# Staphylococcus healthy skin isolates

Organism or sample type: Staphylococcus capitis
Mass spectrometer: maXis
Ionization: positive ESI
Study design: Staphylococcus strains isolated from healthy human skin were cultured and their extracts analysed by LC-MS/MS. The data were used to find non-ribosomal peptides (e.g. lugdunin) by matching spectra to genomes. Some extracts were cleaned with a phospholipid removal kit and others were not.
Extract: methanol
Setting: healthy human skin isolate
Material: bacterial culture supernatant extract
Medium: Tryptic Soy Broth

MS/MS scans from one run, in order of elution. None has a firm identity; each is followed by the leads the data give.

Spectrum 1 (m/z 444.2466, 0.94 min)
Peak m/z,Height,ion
244.1299,100.00,C10H18N3O4+
230.1146,74.76,
444.2465,18.80,C19H34N5O7+ (precursor)
231.1169,13.16,
245.1322,10.25,
442.2710,9.43,
173.1294,7.22,C8H17N2O2+
147.0787,5.17,
Best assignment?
Likely formula C19H33N5O7 ([M+H]+, ion C19H34N5O7+). This scan alone may not settle the call. Confidence 0.87.
Possible structures for C19H33N5O7 [M+H]+ (probability): 7% CCC(C)C(NC(=O)C(N)CO)C(=O)N1CCCC1C(=O)NC(CCC(N)=O)C(=O)O (in silico) | 5% CC(C)CC(NC(=O)C(N)CO)C(=O)N1CCCC1C(=O)NC(CCC(N)=O)C(=O)O (in silico) | 88% something else

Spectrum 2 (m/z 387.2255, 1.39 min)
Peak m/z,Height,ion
203.1036,100.00,C8H15N2O4+
387.2249,29.91,C22H31N2O4+ (precursor)
187.1068,23.95,C8H15N2O3+
229.1205,14.84,
385.2181,12.15,
175.0918,10.94,
183.1169,9.40,C14H15+
157.1339,8.71,C8H17N2O+
385.1766,7.51,
185.0892,7.05,
204.1086,6.82,
300.1660,6.53,
205.1095,6.42,
86.0992,5.96,
217.1238,5.73,C14H17O2+
367.1465,5.56,
155.0864,5.27,C12H11+
267.1210,5.04,
What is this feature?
Tentative composition C22H31N2O4+. Confidence 0.54.

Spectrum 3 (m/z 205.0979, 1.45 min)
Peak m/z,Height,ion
188.0703,100.00,C11H10NO2+ (loss of NH3)
205.0986,20.95,C11H13N2O2+ (precursor)
189.0768,13.11,
146.0624,9.78,
159.0919,5.17,C10H11N2+ tryptophan immonium
156.0902,4.89,
What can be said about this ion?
Likely Tryptophan, NC(Cc1c[nH]c2ccccc12)C(=O)O (C11H12N2O2, [M+H]+). Class: Indoles and derivatives. Confidence 0.76.
Possible structures for C11H12N2O2 [M+H]+ (probability): 76% Tryptophan, NC(Cc1c[nH]c2ccccc12)C(=O)O | 24% something else

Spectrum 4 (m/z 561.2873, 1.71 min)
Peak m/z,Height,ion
561.2869,100.00,C23H41N6O10+ (precursor)
343.1639,48.93,C14H23N4O6+
214.1195,41.26,C9H16N3O3+
244.1284,26.78,C10H18N3O4+
456.2419,25.73,C20H34N5O7+
322.1742,21.63,
245.0816,20.54,
215.1425,17.69,C15H19O+
331.1546,16.94,C8H23N6O8+
559.2766,16.72,
244.0974,15.84,C14H14NO3+
344.1548,15.76,
249.0755,13.38,
326.1303,13.38,
357.1758,13.09,
219.1334,12.33,
559.3289,11.91,
457.2473,9.73,
What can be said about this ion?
Likely formula C23H40N6O10 ([M+H]+, ion C23H41N6O10+). This scan alone may not settle the call. Confidence 0.93.

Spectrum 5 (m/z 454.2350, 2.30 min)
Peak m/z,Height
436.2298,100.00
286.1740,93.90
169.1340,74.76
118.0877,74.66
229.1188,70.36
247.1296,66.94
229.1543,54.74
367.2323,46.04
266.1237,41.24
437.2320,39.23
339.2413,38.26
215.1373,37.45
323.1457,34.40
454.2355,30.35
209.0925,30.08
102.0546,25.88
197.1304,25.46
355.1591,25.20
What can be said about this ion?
By mass alone: 118.0877 C5H12NO2+, 102.0546 C4H8NO2+. Tentative formulas, best first: C22H36N3O5S+ (score 0.42, explains 100%).

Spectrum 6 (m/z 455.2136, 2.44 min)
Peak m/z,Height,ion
215.1392,100.00,C10H19N2O3+
272.1602,92.92,C12H22N3O4+
229.1205,66.02,
455.2153,52.25,C20H31N4O8+ (precursor)
247.1303,46.90,
209.0924,44.09,C10H13N2O3+
229.1520,36.82,C11H21N2O3+
338.1396,35.01,
231.1702,32.40,C11H23N2O3+
244.1606,31.25,
102.0537,25.68,C4H8NO2+
201.1247,23.90,
439.2529,23.83,
280.1669,22.94,
167.0810,18.73,C8H11N2O2+
216.1431,18.08,
409.2086,17.90,C19H29N4O6+ (loss of CH2O2)
187.1059,17.38,C8H15N2O3+
Identity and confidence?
Ion formula C20H31N4O8+; adduct and structure open. This scan alone may not settle the call. Confidence 0.92.

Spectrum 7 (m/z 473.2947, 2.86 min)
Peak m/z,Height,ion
229.1565,100.00,
243.1355,71.04,
215.1388,60.89,C10H19N2O3+
231.1647,39.01,
211.1424,34.96,C11H19N2O2+
116.0714,26.95,C5H10NO2+
230.1560,22.91,C15H20NO+
356.2204,22.53,
217.1378,21.80,
183.1518,21.44,
244.1279,19.41,C10H18N3O4+
185.1679,18.21,
360.1857,17.85,
357.2207,16.65,C21H29N2O3+
242.1521,14.90,
245.1315,14.62,C19H17+
86.0959,13.61,C5H12N+
244.1650,13.34,C11H22N3O3+
What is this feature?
Likely formula C22H40N4O7 ([M+H]+, ion C22H41N4O7+). This scan alone may not settle the call. Confidence 0.92.

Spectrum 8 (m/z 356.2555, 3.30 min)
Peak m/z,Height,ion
356.2559,100.00,C18H34N3O4+ (precursor)
243.1717,56.30,
211.1812,20.40,C12H23N2O+
239.1737,13.82,C13H23N2O2+
197.1717,11.94,
154.1578,9.01,C10H20N+
212.1857,6.26,
244.1730,5.18,
240.1823,3.17,
198.1622,3.13,
159.1048,3.06,
277.1674,3.03,
154.1226,2.85,C9H16NO+
155.1687,2.85,
161.1145,2.85,
126.0870,2.78,
277.1381,2.61,
202.0950,2.47,
What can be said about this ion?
Tentative composition C18H34N3O4+. This scan alone may not settle the call. Confidence 0.80.

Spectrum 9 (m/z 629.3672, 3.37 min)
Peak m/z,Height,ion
629.3625,100.00,C32H49N6O7+ (precursor)
229.1543,37.08,C11H21N2O3+
328.2201,35.77,
627.3475,30.66,
244.1280,30.10,C10H18N3O4+
230.1110,27.15,
472.2405,26.66,C25H34N3O6+
217.1316,25.20,
383.2306,21.59,
147.0785,19.34,
116.0737,18.46,
215.1377,17.24,C10H19N2O3+
211.1430,16.92,C11H19N2O2+
286.1779,16.20,
183.1493,14.73,C10H19N2O+
302.1518,14.54,
245.1232,13.04,C9H17N4O4+
246.1473,12.60,
Identity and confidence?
Likely formula C32H48N6O7 ([M+H]+, ion C32H49N6O7+). This scan alone may not settle the call. Confidence 0.80.
Possible structures for C32H48N6O7 [M+H]+ (probability): 24% CCC(C)C(NC(=O)C1CCCN1C(=O)C(Cc1ccccc1)NC(=O)C1CCCN1C(=O)CN)C(=O)NC(C(=O)O)C(C)C | 3% CC(C)CC(NC(=O)C1CCCN1C(=O)C(Cc1ccccc1)NC(=O)C1CCCN1C(=O)CN)C(=O)NC(C(=O)O)C(C)C (in silico) | 73% something else

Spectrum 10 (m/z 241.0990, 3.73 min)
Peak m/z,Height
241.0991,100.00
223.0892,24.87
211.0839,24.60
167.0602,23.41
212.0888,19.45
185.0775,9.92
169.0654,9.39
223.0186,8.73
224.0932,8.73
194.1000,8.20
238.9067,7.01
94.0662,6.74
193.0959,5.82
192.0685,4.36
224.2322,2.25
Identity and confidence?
Ion formula C14H13N2O2+; adduct and structure open. This scan alone may not settle the call.

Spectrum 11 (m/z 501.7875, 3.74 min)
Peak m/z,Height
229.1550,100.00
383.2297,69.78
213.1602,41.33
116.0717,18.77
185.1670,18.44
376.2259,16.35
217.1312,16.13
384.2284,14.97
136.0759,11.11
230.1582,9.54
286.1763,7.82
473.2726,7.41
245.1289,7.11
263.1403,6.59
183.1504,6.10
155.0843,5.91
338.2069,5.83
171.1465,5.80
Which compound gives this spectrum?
By mass alone: 116.0717 C5H10NO2+.

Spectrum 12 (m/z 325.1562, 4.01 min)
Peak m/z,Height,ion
178.0869,100.00,C10H12NO2+
325.1549,43.53,C19H21N2O3+ (precursor)
120.0771,28.37,
95.0894,17.91,
154.9753,17.91,
285.2826,16.53,
276.1674,13.22,
307.1566,12.12,
169.1324,11.30,
235.0886,11.02,C15H11N2O+ (loss of C4H10O2)
178.0610,10.74,
250.1629,10.74,
185.1738,10.47,
303.2902,9.92,
281.0853,6.34,
Identity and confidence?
Tentative composition C19H21N2O3+. This scan alone may not settle the call. Confidence 0.68.

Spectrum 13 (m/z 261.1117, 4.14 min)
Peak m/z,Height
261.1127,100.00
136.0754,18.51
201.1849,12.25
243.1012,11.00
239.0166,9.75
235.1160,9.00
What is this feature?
Tentative composition C15H17O4+. This scan alone may not settle the call.

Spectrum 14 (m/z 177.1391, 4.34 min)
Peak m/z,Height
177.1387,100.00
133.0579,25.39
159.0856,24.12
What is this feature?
Ion formula C11H17N2+; adduct and structure open. This scan alone may not settle the call.

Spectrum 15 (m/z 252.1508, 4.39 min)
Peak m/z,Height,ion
252.1518,100.00,C16H18N3+ (precursor)
123.0906,18.21,C7H11N2+
130.0730,3.88,
131.0750,2.64,
113.9363,2.44,
217.0796,1.73,
100.9449,1.58,
131.0280,1.29,
229.0446,1.15,
What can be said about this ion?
Likely formula C16H17N3 ([M+H]+, ion C16H18N3+). This scan alone may not settle the call. Confidence 0.82.
